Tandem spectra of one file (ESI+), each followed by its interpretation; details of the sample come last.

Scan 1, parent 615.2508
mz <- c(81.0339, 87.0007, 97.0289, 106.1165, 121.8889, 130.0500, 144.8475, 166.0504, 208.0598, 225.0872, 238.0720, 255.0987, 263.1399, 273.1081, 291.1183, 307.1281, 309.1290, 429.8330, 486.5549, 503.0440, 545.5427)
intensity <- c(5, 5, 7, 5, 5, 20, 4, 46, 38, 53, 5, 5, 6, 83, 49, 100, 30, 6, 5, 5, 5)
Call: By mass alone: 130.0500 C5H8NO3+, 97.0289 C5H5O2+, 81.0339 C5H5O+. Candidate ion formulas, none certain: C26H39N4O13+, score 0.12. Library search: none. RT = 2.4 min

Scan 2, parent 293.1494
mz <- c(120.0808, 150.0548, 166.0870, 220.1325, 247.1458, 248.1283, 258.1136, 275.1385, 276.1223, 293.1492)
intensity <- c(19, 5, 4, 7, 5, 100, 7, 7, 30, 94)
ion <- c("C8H10N+", "C8H8NO2+", "C9H12NO2+", "C13H18NO2+ loss of C2H3NO2", NA, "C14H18NO3+ loss of CH3NO", "C15H16NO3+ loss of H2O + NH3", "C15H19N2O3+ loss of H2O", "C15H18NO4+ loss of NH3", "precursor")
Call: Tentatively Bripiodionen, CC(C)C1OC(=C2C(=O)C(CC(N)=O)N=C2O)C=CC1C (C15H20N2O4, [M+H]+). RT = 2.5 min.
Ranked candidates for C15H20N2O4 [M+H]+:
Bripiodionen, CC(C)C1OC(=C2C(=O)C(CC(N)=O)N=C2O)C=CC1C, p=0.64
none of these, p=0.36

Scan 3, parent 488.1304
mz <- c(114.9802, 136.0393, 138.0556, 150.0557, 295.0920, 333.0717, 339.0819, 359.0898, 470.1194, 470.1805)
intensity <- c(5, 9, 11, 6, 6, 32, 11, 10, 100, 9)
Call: Mass differences fit H2O to 470.1194. Candidate ion formulas, none certain: C22H22N3O10+, score 0.75. The first would be C22H21N3O10 as [M+H]+. Under C22H22N3O10+: fragments: 470.1194 C22H20N3O9+, 339.0819 C14H15N2O8+, 333.0717 C15H13N2O7+, 295.0920 C13H15N2O6+, 150.0557 C8H8NO2+, 138.0556 C7H8NO2+, 136.0393 C7H6NO2+. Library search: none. RT = 2.5 min

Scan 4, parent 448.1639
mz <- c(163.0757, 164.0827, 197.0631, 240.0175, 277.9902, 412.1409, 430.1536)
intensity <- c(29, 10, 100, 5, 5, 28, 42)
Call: Mass differences fit H2O to 430.1536. Candidate ion formulas, none certain: C19H30NO9S+, score 0.43. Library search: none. RT = 2.6 min

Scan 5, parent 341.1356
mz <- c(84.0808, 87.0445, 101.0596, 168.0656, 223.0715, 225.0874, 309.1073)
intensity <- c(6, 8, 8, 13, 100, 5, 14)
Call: By mass alone: 168.0656 C8H10NO3+, 101.0596 C5H9O2+, 87.0445 C4H7O2+, 84.0808 C5H10N+. Candidate ion formulas, none certain: C15H21N2O7+, score 0.11. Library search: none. RT = 2.6 min

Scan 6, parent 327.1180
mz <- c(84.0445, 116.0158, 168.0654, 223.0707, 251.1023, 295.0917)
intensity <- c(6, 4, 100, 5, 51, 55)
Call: Mass differences fit CH4O to 295.0917. By mass alone: 168.0654 C8H10NO3+, 84.0445 C4H6NO+. Candidate ion formulas, none certain: C14H19N2O7+, score 0.42. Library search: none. RT = 2.6 min

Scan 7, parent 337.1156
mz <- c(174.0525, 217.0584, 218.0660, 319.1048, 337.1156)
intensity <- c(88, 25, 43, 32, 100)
ion <- c("C8H9NNaO2+", "C9H10N2NaO3+", "C9H11N2NaO3+•", "C17H16N2NaO3+ loss of H2O", "precursor")
Call: Best ion formula, uncertain: C17H18N2NaO4+. This ion alone may not settle the call. RT = 2.6 min

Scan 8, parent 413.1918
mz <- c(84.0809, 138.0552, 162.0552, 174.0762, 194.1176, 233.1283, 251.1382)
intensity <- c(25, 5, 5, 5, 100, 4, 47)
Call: Mass differences fit C6H10O5 to 251.1382. Candidate ion formulas, none certain: C19H29N2O8+, score 0.66. Under C19H29N2O8+: fragment formulas: 251.1382 C13H19N2O3+, 233.1283 C13H17N2O2+, 194.1176 C11H16NO2+, 174.0762 C7H12NO4+, 162.0552 C9H8NO2+, 138.0552 C7H8NO2+, 84.0809 C5H10N+. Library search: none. RT = 2.7 min

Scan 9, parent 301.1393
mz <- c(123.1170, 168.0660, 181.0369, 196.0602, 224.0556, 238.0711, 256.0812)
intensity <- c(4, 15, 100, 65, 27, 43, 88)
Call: Mass differences fit C2H7N to 256.0812. Candidate ion formulas, none certain: C13H21N2O6+, score 0.80. The first would be C13H20N2O6 as [M+H]+. Under C13H21N2O6+: main product ions: 256.0812 C11H14NO6+, 238.0711 C11H12NO5+, 224.0556 C10H10NO5+, 196.0602 C9H10NO4+, 168.0660 C8H10NO3+, 123.1170 C9H15+. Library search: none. RT = 2.7 min

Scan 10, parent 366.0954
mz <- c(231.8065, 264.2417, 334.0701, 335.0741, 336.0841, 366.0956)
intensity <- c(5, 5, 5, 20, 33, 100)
ion <- c(NA, NA, "C17H13NNaO5+ loss of CH4O", NA, "C17H15NNaO5+ loss of CH2O", "precursor")
Call: Best ion formula, uncertain: C18H17NNaO6+. RT = 2.7 min

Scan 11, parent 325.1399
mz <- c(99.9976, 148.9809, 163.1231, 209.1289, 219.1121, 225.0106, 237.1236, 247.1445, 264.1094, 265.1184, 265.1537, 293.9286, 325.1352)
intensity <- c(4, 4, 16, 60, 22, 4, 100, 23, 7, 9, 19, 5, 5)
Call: Candidate ion formulas, none certain: C15H21N2O6+, score 0.80. The first would be C15H20N2O6 as [M+H]+. Under C15H21N2O6+: assigned ions: 265.1184 C13H17N2O4+, 247.1445 C14H19N2O2+, 237.1236 C12H17N2O3+, 219.1121 C12H15N2O2+, 209.1289 C11H17N2O2+, 163.1231 C10H15N2+. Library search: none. RT = 2.7 min

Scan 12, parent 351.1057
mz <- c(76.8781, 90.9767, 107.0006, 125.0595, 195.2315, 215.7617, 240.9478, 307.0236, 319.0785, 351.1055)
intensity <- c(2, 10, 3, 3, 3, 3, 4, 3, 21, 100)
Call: Mass differences fit CH4O to 319.0785. By mass alone: 125.0595 C7H9O2+. No formula scored well. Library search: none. RT = 2.8 min

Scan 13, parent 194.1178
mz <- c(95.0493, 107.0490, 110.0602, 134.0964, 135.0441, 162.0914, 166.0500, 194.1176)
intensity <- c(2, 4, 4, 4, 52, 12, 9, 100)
ion <- c("C6H7O+ loss of C5H9NO", "C7H7O+ loss of C4H9NO", "C6H8NO+ loss of C5H8O", "C9H12N+ loss of C2H4O2", "C8H7O2+ loss of C3H9N", "C10H12NO+ loss of CH4O", NA, "precursor")
Call: C11H16NO2+; most likely C11H15NO2 as [M+H]+. No structure assigned. RT = 2.8 min

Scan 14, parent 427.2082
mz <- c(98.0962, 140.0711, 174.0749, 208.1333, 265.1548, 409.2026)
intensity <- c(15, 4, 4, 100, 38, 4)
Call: Mass differences fit C6H10O5 to 265.1548. By mass alone: 98.0962 C6H12N+. No formula scored well. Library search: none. RT = 2.9 min

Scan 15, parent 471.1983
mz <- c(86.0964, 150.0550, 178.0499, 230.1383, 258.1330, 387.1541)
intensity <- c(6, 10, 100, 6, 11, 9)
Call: By mass alone: 86.0964 C5H12N+. Candidate ion formulas, none certain: C21H31N2O10+, score 0.28. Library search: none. RT = 3.2 min

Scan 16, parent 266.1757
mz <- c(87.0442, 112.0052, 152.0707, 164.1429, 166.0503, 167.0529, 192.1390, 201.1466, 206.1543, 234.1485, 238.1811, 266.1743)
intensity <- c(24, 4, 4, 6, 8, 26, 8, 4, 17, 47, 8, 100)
ion <- c("C4H7O2+", NA, "C8H10NO2+", "C11H18N+", "C8H8NO3+", NA, "C12H18NO+ loss of C3H6O2", NA, "C13H20NO+ loss of C2H4O2", "C14H20NO2+ loss of CH4O", "C14H24NO2+ loss of CO", "precursor")
Call: Best ion formula, uncertain: C15H24NO3+. RT = 3.3 min

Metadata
Sample origin: Zea mays
Mass spectrometer: Q-Exactive
Preparation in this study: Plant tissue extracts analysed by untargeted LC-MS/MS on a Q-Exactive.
Time: time point T4
Material: root
Treatment: uninoculated control
Dataset: Corn Time Laps II
